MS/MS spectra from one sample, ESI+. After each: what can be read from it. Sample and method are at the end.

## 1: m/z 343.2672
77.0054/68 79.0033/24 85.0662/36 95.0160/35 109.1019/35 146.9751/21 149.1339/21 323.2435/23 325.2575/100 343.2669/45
Mass differences fit H2O to 325.2575. Fragments with one fitting formula: 109.1019 C8H13+. tR 4.4 min.

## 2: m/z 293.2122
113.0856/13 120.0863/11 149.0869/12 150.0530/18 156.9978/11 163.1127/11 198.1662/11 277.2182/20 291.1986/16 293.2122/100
Ion formula probably C18H29O3+. tR 4.4 min.

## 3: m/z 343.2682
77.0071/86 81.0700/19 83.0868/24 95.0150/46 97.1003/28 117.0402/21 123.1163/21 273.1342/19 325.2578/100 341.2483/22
Mass differences fit H2O to 325.2578. Fragments with one fitting formula: 123.1163 C9H15+, 81.0700 C6H9+. tR 4.4 min.

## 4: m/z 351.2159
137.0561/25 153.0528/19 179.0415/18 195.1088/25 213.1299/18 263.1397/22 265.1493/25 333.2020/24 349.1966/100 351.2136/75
Ion formula probably C18H32NaO5+. The call may need more than this one scan. tR 4.4 min.

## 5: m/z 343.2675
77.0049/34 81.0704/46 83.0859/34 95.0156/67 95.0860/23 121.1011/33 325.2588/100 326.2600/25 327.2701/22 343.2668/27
Fragments with one fitting formula: 121.1011 C9H13+, 95.0860 C7H11+, 83.0859 C6H11+, 81.0704 C6H9+. tR 4.4 min.

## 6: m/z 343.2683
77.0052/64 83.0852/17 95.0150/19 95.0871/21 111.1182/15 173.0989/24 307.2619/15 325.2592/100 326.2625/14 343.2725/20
Fragments with one fitting formula: 83.0852 C6H11+. tR 4.5 min.

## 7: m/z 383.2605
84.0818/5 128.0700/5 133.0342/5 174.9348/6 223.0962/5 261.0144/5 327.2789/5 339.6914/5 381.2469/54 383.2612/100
Fragments with one fitting formula: 84.0818 C5H10N+. tR 4.5 min.

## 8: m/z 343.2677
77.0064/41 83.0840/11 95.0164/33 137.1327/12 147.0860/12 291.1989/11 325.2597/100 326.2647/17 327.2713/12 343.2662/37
Fragments with one fitting formula: 137.1327 C10H17+. tR 4.6 min.

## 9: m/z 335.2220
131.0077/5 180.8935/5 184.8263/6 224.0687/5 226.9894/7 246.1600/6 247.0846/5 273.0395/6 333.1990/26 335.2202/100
Ion formula probably C18H32NaO4+. This scan alone may not settle the call. tR 4.6 min.

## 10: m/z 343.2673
77.0051/74 [C2H5OS+] 95.0175/33 95.0844/20 109.1019/12 [C8H13+] 247.2435/11 [C18H31+] 307.2457/11 [C20H35S+] 325.2562/100 [C20H37OS+] 326.2574/22 341.2510/20 343.2631/13
Ion formula probably C20H39O2S+. Confidence 0.59. tR 4.6 min.

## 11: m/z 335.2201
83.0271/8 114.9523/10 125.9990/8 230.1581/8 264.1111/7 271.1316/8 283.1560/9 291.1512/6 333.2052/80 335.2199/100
Ion formula probably C18H32NaO4+. tR 4.6 min.

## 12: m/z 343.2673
77.0044/37 81.0694/12 [C6H9+] 95.0162/19 [C2H7O2S+] 109.1020/15 [C8H13+] 307.2478/11 [C20H35S+] 323.2398/9 325.2560/100 [C20H37OS+] 326.2561/9 341.2558/21 343.2672/26 [precursor]
Ion formula probably C20H39O2S+. Confidence 0.59. tR 4.6 min.

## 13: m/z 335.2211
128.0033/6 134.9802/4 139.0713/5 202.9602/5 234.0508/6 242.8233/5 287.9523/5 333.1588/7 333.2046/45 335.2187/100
Composition C18H32NaO4+; not identified further. This scan alone may not settle the call. tR 4.6 min.

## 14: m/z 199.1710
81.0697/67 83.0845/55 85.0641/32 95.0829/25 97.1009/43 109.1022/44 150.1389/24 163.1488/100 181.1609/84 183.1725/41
Mass differences fit H2O to 181.1609, 2 H2O to 163.1488. Fragments with one fitting formula: 109.1022 C8H13+, 81.0697 C6H9+. tR 4.6 min.

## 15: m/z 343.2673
77.0057/62 [C2H5OS+] 81.0692/27 [C6H9+] 95.0167/58 [C2H7O2S+] 109.1020/19 [C8H13+] 111.1173/11 [C8H15+] 123.1143/13 325.2573/100 [C20H37OS+] 326.2630/27 341.2510/15 343.2654/30 [precursor]
Ion formula probably C20H39O2S+. Confidence 0.58. tR 4.6 min.

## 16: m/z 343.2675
77.0049/69 [C2H5OS+] 81.0692/41 [C6H9+] 95.0157/48 [C2H7O2S+] 95.0846/34 96.0189/27 109.1025/34 123.1156/24 323.2400/21 325.2559/100 [C20H37OS+] 326.2665/43
Ion formula probably C20H39O2S+. Confidence 0.59. tR 4.6 min.

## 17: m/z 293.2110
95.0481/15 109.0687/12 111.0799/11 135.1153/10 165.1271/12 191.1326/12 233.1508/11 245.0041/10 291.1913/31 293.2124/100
Ion formula probably C18H29O3+. This scan alone may not settle the call. tR 4.6 min.

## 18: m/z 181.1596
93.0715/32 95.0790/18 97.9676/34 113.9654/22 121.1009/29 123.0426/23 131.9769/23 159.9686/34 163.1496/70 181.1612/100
Mass differences fit H2O to 163.1496. Fragments with one fitting formula: 121.1009 C9H13+. tR 4.6 min.

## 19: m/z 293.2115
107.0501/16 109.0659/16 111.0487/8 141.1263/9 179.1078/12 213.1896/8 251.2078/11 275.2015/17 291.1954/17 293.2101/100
Ion formula probably C18H29O3+. tR 4.6 min.

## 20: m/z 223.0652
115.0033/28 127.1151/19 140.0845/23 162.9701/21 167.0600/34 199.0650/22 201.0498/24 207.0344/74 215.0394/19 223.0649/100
No confident match or formula. tR 4.6 min.

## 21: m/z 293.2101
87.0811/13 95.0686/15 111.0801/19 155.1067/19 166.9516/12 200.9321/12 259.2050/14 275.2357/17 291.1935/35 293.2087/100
Fragments with one fitting formula: 87.0811 C5H11O+. tR 4.7 min.

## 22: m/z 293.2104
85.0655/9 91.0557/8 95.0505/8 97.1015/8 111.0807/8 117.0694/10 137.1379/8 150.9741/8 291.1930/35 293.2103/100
Ion formula probably C18H29O3+. This scan alone may not settle the call. tR 4.7 min.

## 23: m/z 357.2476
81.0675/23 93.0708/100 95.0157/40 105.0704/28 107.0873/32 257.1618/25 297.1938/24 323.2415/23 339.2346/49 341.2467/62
Fragments with one fitting formula: 105.0704 C8H9+, 93.0708 C7H9+. tR 4.7 min.

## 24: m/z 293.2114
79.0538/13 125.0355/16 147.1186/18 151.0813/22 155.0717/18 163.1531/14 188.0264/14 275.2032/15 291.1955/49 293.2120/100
Ion formula probably C18H29O3+. tR 4.7 min.

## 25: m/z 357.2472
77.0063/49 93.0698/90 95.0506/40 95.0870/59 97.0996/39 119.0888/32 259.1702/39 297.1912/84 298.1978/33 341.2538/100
Fragments with one fitting formula: 93.0698 C7H9+. tR 4.7 min.

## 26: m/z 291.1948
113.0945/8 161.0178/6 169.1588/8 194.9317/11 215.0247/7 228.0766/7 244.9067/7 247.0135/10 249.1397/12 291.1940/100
Ion formula probably C16H28NaO3+. Another ion of the same compound would help confirm this. tR 4.8 min.

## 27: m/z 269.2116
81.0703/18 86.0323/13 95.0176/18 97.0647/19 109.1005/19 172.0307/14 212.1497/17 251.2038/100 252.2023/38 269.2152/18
Ion formula probably C16H29O3+. tR 4.8 min.

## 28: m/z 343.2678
77.0055/40 [C2H5OS+] 81.0695/18 [C6H9+] 95.0160/26 [C2H7O2S+] 95.0851/11 [C7H11+] 109.1024/11 [C8H13+] 325.2571/100 [C20H37OS+] 326.2587/23 327.2657/9 341.2527/12 343.2684/14 [precursor]
Ion formula probably C20H39O2S+. Confidence 0.59. tR 4.8 min.

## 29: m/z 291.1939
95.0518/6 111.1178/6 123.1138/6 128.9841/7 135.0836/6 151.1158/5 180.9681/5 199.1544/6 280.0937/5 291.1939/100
Ion formula probably C16H28NaO3+. Another ion of the same compound would help confirm this. tR 4.8 min.

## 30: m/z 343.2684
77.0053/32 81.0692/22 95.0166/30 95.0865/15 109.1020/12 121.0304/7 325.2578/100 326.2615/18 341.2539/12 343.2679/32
Mass differences fit H2O to 325.2578. Fragments with one fitting formula: 109.1020 C8H13+, 95.0865 C7H11+. Formula candidates: C20H39O2S+, score 0.12. tR 4.8 min.

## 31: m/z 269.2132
80.9471/19 81.0723/18 83.0884/14 93.0695/16 [C7H9+] 107.0863/11 [C8H11+] 123.1171/13 [C9H15+] 251.2011/100 [C16H27O2+] 252.2052/41 253.2038/14 269.2101/22 [precursor]
Ion formula probably C16H29O3+. This scan alone may not settle the call. Confidence 0.85. tR 4.8 min.

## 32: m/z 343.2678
77.0049/49 [C2H5OS+] 81.0702/30 [C6H9+] 95.0153/32 95.0858/25 [C7H11+] 109.1020/30 [C8H13+] 123.1168/10 [C9H15+] 325.2571/100 [C20H37OS+] 326.2607/36 341.2532/17 343.2646/19 [precursor]
Ion formula probably C20H39O2S+. Confidence 0.59. tR 4.8 min.

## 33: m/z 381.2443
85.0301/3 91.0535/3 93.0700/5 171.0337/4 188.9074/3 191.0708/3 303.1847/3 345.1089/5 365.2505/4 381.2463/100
Fragments with one fitting formula: 93.0700 C7H9+. tR 4.8 min.

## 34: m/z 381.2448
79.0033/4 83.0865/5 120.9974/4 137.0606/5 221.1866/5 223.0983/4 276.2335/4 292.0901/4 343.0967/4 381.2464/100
Fragments with one fitting formula: 83.0865 C6H11+. tR 4.9 min.

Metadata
Mass spectrometer: maXis
Run type: blank
Project: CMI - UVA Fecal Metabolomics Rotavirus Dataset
